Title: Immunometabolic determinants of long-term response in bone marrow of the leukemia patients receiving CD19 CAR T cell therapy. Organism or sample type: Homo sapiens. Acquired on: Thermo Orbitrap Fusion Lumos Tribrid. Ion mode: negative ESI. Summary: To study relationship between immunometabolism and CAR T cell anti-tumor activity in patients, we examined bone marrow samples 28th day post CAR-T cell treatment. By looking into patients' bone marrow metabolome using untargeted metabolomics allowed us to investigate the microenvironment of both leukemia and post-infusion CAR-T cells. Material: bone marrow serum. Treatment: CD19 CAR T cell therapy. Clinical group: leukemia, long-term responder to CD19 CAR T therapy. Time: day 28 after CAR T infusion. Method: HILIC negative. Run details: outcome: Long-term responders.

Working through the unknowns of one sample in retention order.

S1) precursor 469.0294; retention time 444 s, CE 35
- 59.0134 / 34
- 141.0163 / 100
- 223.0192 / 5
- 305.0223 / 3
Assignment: Reads as salt cluster ion (C12H18O12Na5-). (p = 0.92)

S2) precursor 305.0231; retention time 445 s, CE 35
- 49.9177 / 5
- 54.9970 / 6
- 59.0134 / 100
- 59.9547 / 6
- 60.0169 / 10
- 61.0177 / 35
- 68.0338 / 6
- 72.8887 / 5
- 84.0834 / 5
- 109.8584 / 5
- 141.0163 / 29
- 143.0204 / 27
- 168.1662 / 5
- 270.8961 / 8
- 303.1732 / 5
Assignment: Reads as salt cluster ion (C8H12O8Na3-). (p = 0.96)

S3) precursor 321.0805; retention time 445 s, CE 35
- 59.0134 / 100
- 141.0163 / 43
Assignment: Ion formula probably C16H15O7-. What was isolated is the M+2 isotope of that ion. (p = 0.56)
